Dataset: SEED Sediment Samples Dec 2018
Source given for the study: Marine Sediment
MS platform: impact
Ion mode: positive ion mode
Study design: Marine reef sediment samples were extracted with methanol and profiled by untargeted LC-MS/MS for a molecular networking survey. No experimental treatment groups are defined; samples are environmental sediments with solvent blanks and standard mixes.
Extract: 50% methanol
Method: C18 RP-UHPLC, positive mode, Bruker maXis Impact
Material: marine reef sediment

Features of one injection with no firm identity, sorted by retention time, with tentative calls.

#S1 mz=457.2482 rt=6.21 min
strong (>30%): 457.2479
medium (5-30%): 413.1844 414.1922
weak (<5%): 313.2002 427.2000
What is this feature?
Composition C29H33N2O3+; not identified further. Estimated probability 0.98.
Peaks: m/z 457.2479 C29H33N2O3+ precursor; m/z 427.2000 C27H27N2O3+; m/z 414.1922 C26H26N2O3+•; m/z 413.1844 C26H25N2O3+
Chance of each structure: CCN(CC)c1ccc2c(-c3ccccc3C(=O)OC)c3ccc(=[N+](CC)CC)cc-3oc2c1 as [M]+ 0.26; CCN(CC)c1ccc2c(c1)Oc1cc(N(CC)CC)ccc1C21OC(=O)c2cc(C)ccc21 as [M+H]+ 0.04; none of these 0.70

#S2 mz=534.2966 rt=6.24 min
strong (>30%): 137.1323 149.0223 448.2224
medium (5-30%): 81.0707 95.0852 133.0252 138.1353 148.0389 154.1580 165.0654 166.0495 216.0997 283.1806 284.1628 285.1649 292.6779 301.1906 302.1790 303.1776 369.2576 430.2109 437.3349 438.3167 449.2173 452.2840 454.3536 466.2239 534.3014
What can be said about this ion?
By mass alone: 154.1580 C10H20N+, 137.1323 C10H17+, 95.0852 C7H11+. No confident formula. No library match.

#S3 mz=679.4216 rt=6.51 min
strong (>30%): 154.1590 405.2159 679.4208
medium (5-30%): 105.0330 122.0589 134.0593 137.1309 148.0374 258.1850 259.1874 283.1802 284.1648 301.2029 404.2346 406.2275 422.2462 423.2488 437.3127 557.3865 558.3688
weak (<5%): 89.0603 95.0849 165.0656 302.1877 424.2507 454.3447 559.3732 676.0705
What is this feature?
Likely formula C42H54N4O4 ([M+H]+, ion C42H55N4O4+). Estimated probability 0.75.
Peaks: m/z 679.4208 C42H55N4O4+ precursor; m/z 557.3865 C40H49N2+; m/z 454.3447 C33H44N+; m/z 437.3127 C28H41N2O2+; m/z 423.2488 C25H33N3O3+•; m/z 422.2462 C30H32NO+; m/z 406.2275 C30H30O+•; m/z 405.2159 C25H29N2O3+; m/z 404.2346 C30H30N+; m/z 301.2029 C19H27NO2+•; m/z 283.1802 C18H23N2O+; m/z 258.1850 C17H24NO+; m/z 165.0656 C8H9N2O2+; m/z 154.1590 C10H20N+; m/z 148.0374 C6H4N4O+•; m/z 137.1309 C10H17+; m/z 134.0593 C8H8NO+; m/z 122.0589 C7H8NO+; m/z 105.0330 C7H5O+; m/z 95.0849 C7H11+

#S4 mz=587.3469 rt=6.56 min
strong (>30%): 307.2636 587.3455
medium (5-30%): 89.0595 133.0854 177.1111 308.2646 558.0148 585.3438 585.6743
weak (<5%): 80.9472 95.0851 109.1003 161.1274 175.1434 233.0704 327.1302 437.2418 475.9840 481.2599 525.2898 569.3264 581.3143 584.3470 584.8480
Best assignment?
By mass alone: 161.1274 C7H17N2O2+, 133.0854 C6H13O3+, 109.1003 C8H13+, 95.0851 C7H11+, 89.0595 C4H9O2+. No confident formula. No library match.

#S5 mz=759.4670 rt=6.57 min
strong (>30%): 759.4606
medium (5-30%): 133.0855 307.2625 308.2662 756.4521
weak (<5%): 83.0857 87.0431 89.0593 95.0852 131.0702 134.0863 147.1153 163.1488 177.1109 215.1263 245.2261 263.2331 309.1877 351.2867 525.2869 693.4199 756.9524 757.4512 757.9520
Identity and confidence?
By mass alone: 133.0855 C6H13O3+, 95.0852 C7H11+, 89.0593 C4H9O2+. No confident formula. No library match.

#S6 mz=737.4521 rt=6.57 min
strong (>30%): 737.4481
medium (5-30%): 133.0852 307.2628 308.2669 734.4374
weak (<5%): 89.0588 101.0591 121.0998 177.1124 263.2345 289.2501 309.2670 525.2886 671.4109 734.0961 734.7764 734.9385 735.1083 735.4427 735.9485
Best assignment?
By mass alone: 133.0852 C6H13O3+, 89.0588 C4H9O2+. No confident formula. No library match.

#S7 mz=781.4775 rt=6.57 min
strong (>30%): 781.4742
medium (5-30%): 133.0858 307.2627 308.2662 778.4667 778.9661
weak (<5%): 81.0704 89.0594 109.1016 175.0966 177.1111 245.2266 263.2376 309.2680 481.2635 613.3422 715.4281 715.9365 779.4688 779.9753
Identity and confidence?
By mass alone: 133.0858 C6H13O3+, 89.0594 C4H9O2+. No confident formula. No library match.

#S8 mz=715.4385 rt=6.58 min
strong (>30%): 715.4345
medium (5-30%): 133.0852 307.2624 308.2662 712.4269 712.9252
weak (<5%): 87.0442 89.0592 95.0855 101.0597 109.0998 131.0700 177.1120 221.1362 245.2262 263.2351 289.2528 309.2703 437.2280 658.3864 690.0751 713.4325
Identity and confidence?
By mass alone: 133.0852 C6H13O3+, 95.0855 C7H11+, 89.0592 C4H9O2+, 87.0442 C4H7O2+. No confident formula. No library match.

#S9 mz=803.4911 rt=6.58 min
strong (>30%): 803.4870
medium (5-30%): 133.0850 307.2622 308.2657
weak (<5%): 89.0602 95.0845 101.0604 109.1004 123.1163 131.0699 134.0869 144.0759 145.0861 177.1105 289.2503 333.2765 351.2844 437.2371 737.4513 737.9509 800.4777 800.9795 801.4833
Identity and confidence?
By mass alone: 133.0850 C6H13O3+, 95.0845 C7H11+. No confident formula. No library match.

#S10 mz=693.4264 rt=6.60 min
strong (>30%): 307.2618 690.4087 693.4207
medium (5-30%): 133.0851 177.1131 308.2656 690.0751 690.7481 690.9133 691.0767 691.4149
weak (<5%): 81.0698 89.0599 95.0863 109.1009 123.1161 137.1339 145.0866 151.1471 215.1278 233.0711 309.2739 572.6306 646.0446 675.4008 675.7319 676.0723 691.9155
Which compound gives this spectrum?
By mass alone: 133.0851 C6H13O3+, 123.1161 C9H15+, 89.0599 C4H9O2+, 81.0698 C6H9+. No confident formula. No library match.

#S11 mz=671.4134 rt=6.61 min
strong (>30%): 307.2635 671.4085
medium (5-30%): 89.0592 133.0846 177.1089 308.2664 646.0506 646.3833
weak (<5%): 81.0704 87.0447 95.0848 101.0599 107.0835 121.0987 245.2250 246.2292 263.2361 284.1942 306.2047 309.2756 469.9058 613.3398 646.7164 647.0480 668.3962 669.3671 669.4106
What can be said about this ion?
By mass alone: 95.0848 C7H11+, 89.0592 C4H9O2+. No confident formula. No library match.

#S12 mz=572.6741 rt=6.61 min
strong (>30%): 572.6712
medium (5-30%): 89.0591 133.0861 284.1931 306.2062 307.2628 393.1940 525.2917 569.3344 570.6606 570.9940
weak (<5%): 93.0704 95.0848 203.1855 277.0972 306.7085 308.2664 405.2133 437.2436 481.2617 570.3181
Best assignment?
By mass alone: 95.0848 C7H11+, 89.0591 C4H9O2+. No confident formula. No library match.

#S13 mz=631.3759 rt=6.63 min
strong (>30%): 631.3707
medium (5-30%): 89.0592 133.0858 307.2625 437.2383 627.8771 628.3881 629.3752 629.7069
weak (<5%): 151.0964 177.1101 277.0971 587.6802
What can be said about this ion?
By mass alone: 133.0858 C6H13O3+, 89.0592 C4H9O2+. No confident formula. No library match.

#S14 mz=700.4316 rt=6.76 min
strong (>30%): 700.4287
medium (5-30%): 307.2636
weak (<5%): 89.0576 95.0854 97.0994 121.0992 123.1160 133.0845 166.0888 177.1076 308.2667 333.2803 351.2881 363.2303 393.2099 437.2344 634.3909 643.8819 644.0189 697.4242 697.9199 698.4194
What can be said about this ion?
By mass alone: 123.1160 C9H15+, 95.0854 C7H11+. No confident formula. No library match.

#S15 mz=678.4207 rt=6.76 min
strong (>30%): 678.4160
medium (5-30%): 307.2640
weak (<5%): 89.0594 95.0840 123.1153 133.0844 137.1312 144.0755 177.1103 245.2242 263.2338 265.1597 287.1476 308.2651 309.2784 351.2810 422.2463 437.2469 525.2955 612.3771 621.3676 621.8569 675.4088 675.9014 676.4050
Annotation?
By mass alone: 144.0755 C5H10N3O2+, 89.0594 C4H9O2+. No confident formula. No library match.
